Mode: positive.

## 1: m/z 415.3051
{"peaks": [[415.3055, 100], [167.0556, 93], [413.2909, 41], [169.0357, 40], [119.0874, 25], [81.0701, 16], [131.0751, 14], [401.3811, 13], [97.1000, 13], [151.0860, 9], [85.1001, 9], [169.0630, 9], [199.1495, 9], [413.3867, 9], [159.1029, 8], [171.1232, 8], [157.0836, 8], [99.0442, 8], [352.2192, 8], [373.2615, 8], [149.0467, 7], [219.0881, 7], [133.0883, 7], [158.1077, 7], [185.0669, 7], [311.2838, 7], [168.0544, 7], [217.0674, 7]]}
Small ions: 171.1232 C7H15N4O+, 99.0442 C5H7O2+, 97.1000 C7H13+, 85.1001 C6H13+, 81.0701 C6H9+. RT 480 s.

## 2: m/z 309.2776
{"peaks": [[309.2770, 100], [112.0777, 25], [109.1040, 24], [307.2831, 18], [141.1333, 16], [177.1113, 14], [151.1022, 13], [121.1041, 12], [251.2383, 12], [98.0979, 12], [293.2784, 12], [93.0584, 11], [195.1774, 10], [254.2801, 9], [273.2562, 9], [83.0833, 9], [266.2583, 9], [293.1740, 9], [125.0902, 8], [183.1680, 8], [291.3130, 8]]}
Best ion formula, uncertain: C20H37O2+. A better scan would help confirm this. RT 481 s.

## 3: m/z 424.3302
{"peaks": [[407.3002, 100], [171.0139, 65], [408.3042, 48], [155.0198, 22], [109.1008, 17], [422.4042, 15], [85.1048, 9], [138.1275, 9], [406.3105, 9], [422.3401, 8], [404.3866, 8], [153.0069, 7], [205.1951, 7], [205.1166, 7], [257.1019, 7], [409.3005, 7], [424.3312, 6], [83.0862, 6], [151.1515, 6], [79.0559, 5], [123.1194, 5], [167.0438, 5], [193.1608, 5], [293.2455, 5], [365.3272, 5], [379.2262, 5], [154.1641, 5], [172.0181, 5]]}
Small ions: 138.1275 C9H16N+, 109.1008 C8H13+, 83.0862 C6H11+. RT 481 s.

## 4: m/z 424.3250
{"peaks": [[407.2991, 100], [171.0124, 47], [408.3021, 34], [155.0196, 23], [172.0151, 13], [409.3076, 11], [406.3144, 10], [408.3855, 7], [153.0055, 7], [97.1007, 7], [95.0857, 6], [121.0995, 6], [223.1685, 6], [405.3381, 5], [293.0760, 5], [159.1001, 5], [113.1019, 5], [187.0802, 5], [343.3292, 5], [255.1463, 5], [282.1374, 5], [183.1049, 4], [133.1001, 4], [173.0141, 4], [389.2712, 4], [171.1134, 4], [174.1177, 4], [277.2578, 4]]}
Best ion formula, uncertain: C25H46NO2S+. (p = 0.81). RT 482 s.
Peak assignments: 95.0857 C7H11+; 97.1007 C7H13+; 133.1001 C10H13+; 223.1685 C14H23O2+; 406.3144 C25H44NOS+ (H2O lost); 407.2991 C25H43O2S+ (NH3 lost)

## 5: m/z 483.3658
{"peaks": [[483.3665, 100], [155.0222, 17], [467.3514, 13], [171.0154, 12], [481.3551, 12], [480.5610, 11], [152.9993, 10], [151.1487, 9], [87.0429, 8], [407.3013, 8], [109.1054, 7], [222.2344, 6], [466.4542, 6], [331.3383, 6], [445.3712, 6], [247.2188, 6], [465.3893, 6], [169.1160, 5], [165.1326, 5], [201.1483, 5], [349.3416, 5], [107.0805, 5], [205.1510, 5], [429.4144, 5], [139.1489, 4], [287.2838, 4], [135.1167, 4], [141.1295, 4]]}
Best ion formula, uncertain: C26H52NaO6+. A better scan would help confirm this. RT 483 s.

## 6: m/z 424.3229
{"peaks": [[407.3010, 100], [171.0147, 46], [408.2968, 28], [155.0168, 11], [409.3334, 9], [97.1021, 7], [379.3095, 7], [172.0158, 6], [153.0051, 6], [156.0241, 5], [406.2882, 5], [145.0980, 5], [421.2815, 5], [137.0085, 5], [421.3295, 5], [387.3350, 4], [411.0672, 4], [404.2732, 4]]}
Best ion formula, uncertain: C25H46NO2S+. A better scan would help confirm this. RT 483 s.

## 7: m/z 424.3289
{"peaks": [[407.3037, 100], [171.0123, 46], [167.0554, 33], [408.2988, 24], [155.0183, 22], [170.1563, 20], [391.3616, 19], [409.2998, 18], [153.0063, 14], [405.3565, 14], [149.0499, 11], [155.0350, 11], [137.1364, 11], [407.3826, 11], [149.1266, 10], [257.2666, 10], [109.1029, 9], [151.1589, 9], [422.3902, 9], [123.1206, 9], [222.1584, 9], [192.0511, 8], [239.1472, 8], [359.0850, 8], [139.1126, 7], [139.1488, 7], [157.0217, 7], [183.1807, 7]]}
Small ions: 139.1488 C10H19+. RT 484 s.

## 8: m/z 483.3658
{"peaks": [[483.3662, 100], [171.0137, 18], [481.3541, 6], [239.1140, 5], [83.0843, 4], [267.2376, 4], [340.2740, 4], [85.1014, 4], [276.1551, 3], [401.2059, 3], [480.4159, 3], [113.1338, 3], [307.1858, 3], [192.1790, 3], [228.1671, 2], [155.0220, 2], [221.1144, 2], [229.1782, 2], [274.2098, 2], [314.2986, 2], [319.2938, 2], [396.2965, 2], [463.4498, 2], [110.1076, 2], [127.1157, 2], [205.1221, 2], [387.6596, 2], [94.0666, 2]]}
Best ion formula, uncertain: C26H52NaO6+. A better scan would help confirm this. RT 484 s.

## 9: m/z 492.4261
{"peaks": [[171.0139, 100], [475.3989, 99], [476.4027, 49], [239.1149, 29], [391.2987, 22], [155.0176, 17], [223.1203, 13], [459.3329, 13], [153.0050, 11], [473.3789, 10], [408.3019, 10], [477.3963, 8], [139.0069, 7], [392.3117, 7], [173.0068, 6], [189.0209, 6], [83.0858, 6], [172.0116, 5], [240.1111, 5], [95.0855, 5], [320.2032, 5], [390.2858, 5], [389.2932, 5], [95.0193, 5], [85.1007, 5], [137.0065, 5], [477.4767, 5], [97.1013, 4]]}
Precursor loses NH3 to 475.3989. Small ions: 95.0855 C7H11+, 83.0858 C6H11+. RT 487 s.

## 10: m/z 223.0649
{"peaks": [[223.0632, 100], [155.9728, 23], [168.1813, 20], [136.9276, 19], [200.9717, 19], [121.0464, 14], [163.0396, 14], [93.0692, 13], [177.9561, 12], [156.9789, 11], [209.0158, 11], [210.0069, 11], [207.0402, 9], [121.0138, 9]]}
Best ion formula, uncertain: C9H19S3+. A better scan would help confirm this. Some main peaks are unassigned, so the spectrum may be mixed. RT 488 s.

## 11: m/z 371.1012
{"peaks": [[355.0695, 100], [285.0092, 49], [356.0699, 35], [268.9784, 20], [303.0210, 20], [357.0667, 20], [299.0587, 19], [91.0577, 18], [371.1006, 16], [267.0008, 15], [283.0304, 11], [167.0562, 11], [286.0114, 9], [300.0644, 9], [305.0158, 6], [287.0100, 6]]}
Reads as siloxane background ion. (p = 0.95). RT 489 s.

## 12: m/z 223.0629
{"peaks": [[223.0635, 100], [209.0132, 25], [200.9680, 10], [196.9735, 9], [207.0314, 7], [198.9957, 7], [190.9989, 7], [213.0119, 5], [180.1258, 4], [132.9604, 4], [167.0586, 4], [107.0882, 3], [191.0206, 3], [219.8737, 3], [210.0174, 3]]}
Best ion formula, uncertain: C9H19S3+. A better scan would help confirm this. RT 489 s.

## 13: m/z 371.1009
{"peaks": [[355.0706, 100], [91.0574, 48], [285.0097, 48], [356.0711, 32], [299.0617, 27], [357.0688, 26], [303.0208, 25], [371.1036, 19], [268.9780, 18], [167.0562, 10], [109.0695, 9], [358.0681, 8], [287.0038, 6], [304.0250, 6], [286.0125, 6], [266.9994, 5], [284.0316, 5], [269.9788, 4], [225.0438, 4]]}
Reads as siloxane background ion. (p = 0.95). RT 490 s.

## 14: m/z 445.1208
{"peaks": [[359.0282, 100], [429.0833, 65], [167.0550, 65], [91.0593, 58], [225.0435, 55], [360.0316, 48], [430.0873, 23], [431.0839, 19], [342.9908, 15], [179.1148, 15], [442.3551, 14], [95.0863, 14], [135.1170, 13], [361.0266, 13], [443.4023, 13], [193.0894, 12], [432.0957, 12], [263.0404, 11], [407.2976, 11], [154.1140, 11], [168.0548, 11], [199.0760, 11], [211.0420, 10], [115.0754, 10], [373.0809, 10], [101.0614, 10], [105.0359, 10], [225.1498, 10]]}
Best ion formula, uncertain: C20H26KN2O5S+. RT 490 s.

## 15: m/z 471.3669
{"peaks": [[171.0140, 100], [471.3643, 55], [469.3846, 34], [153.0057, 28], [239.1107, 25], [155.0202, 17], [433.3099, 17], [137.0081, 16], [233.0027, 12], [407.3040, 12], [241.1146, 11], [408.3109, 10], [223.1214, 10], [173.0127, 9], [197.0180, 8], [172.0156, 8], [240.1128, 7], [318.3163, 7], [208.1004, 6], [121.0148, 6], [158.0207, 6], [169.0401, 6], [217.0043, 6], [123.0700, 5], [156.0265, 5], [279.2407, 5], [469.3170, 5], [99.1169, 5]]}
Best ion formula, uncertain: C27H51O6+. A better scan would help confirm this. Some main peaks are unassigned, so the spectrum may be mixed. RT 491 s.

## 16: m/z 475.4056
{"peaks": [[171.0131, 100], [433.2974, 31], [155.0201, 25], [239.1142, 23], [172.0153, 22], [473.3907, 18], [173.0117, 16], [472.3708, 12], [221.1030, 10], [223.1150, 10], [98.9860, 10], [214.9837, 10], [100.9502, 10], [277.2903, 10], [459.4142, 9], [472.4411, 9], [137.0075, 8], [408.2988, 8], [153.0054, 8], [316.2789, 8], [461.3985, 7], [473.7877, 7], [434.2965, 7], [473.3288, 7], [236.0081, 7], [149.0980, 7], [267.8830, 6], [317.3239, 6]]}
Unknown. RT 493 s.

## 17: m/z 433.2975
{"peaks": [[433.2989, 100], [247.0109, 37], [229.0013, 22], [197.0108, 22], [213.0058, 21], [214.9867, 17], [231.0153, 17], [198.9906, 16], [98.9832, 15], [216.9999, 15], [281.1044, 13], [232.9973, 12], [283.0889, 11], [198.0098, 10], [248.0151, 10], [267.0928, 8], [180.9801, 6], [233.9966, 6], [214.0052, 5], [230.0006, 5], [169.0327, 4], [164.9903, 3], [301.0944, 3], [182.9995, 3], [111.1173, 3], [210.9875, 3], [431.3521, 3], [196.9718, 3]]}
Small ions: 111.1173 C8H15+. RT 494 s.

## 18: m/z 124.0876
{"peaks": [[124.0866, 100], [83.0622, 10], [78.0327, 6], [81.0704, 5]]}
Best ion formula, uncertain: C6H10N3+. A better scan would help confirm this. RT 496 s.

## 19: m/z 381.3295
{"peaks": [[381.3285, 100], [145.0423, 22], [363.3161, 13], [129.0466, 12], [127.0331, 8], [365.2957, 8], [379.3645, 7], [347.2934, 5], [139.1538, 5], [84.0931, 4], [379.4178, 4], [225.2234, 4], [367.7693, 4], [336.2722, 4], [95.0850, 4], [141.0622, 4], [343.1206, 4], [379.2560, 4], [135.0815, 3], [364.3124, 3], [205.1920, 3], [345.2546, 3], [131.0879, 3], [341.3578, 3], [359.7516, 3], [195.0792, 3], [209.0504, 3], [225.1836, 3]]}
Precursor loses C2H7N to 336.2722. Small ions: 95.0850 C7H11+. RT 497 s.

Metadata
Instrument: maXis
Study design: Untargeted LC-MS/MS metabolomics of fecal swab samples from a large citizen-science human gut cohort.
Run type: blank
Data set: AmericanGut3K dataset
